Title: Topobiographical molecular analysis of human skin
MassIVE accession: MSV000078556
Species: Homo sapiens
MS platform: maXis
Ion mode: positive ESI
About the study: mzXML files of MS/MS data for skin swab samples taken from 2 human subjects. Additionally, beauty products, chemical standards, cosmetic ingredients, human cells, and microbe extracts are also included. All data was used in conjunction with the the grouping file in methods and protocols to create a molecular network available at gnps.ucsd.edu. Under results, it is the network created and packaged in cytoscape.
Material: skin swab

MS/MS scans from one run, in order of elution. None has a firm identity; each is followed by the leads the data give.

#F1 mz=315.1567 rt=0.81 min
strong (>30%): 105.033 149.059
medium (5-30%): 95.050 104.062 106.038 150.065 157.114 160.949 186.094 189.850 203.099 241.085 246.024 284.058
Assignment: Ion formula probably C17H24NaO4+.
Annotated peaks: 95.050: C6H7O+; 105.033: C7H5O+; 149.059: C9H9O2+; 241.085: C13H14NaO3+
Chance of each structure for C17H24O4 [M+Na]+: 0.19 2-octanoyloxyethyl benzoate, CCCCCCCC(=O)OCCOC(=O)c1ccccc1; 0.05 2-(2-ethylhexanoyloxy)ethyl benzoate, CCCCC(CC)C(=O)OCCOC(=O)c1ccccc1; 0.76 other

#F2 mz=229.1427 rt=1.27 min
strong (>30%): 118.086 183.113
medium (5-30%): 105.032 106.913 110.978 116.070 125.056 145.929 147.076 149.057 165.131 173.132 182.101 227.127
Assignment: Ion formula probably C12H21O4+. The call may need more than this one scan. Much of the strong signal is not assigned to this ion.

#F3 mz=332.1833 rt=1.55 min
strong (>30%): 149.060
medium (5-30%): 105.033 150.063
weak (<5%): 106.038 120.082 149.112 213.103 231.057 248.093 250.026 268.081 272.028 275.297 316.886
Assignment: Ion formula probably C19H26NO4+. A better scan would help confirm this.
Annotated peaks: 105.033: C7H5O+; 149.060: C9H9O2+

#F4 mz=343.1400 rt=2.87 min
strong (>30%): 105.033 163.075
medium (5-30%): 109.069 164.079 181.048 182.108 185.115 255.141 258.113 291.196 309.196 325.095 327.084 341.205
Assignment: Ion formula probably C17H19N4O4+. A better scan would help confirm this.
Annotated peaks: 105.033: C7H5O+; 163.075: C10H11O2+; 258.113: C15H16NO3+

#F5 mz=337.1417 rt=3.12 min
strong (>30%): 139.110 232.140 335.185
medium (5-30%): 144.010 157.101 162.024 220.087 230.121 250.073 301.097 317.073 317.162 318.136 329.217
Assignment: Ion formula probably C19H22NaO4+. Another ion of the same compound would help confirm this.

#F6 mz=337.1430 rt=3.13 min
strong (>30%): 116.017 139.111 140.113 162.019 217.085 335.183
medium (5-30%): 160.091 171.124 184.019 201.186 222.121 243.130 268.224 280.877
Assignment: Ion formula probably C19H22NaO4+. Another ion of the same compound would help confirm this.

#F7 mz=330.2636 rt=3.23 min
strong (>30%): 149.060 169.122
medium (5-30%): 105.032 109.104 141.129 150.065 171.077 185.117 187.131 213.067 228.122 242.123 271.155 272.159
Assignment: Ion formula probably C18H36NO4+.
Annotated peaks: 105.032: C7H5O+; 149.060: C9H9O2+; 169.122: C10H17O2+; 185.117: C10H17O3+; 187.131: C10H19O3+

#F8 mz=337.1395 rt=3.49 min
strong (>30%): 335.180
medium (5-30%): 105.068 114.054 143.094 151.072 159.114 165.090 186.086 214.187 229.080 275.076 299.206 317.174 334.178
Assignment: Ion formula probably C19H22NaO4+. Another ion of the same compound would help confirm this.

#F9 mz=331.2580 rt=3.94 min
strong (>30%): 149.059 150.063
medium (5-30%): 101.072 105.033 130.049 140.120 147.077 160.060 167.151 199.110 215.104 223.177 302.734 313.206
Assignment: Ion formula probably C20H36NaO2+. Another ion of the same compound would help confirm this.

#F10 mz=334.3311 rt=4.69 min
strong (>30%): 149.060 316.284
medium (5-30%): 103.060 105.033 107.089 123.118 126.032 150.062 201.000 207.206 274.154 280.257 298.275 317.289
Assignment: Ion formula probably C19H44NO3+. Another ion of the same compound would help confirm this.

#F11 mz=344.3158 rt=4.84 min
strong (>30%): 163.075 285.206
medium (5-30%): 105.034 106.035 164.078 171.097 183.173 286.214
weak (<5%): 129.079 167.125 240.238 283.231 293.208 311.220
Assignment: Ion formula probably C20H42NO3+. A better scan would help confirm this.

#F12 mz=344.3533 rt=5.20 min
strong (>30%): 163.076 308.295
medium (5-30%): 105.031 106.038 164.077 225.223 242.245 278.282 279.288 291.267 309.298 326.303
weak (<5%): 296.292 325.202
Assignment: Ion formula probably C21H46NO2+. A better scan would help confirm this. Much of the strong signal is not assigned to this ion.

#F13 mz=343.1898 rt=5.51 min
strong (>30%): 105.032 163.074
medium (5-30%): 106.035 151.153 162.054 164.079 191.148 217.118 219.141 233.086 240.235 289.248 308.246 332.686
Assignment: Ion formula probably C21H27O4+. A better scan would help confirm this.
Annotated peaks: 105.032: C7H5O+; 163.074: C10H11O2+

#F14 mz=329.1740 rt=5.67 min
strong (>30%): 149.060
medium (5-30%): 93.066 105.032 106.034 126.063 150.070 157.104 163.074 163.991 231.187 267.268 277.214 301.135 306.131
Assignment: Ion formula probably C20H25O4+.
Annotated peaks: 105.032: C7H5O+; 149.060: C9H9O2+; 163.074: C10H11O2+

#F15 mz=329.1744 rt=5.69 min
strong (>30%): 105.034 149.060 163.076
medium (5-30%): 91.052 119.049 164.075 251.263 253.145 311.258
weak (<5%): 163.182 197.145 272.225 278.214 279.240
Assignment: Ion formula probably C20H25O4+. A better scan would help confirm this.
Annotated peaks: 91.052: C7H7+; 105.034: C7H5O+; 119.049: C8H7O+; 149.060: C9H9O2+; 163.076: C10H11O2+; 253.145: C14H21O4+

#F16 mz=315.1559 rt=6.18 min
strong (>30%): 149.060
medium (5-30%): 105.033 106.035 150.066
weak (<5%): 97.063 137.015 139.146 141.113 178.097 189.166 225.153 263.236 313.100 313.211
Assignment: Ion formula probably C19H23O4+. A better scan would help confirm this.
Annotated peaks: 97.063: C6H9O+; 105.033: C7H5O+; 149.060: C9H9O2+

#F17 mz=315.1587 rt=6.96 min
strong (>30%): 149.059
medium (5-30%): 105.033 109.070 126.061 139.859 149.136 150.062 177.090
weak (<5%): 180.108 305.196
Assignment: Ion formula probably C19H23O4+. Another ion of the same compound would help confirm this.
Annotated peaks: 105.033: C7H5O+; 149.059: C9H9O2+; 177.090: C11H13O2+

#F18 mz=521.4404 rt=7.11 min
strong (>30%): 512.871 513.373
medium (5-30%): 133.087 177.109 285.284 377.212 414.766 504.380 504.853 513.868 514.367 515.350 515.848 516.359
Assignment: Ion formula probably C29H61O7+.

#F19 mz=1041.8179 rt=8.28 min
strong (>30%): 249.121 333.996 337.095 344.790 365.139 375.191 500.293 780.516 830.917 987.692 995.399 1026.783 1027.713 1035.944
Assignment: Ion formula probably C66H114KO6+. Another ion of the same compound would help confirm this.

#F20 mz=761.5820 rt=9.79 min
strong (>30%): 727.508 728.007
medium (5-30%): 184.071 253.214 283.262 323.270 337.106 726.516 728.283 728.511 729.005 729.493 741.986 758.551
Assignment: Ion formula probably C41H82N2O8P+. Much of the strong signal is not assigned to this ion.
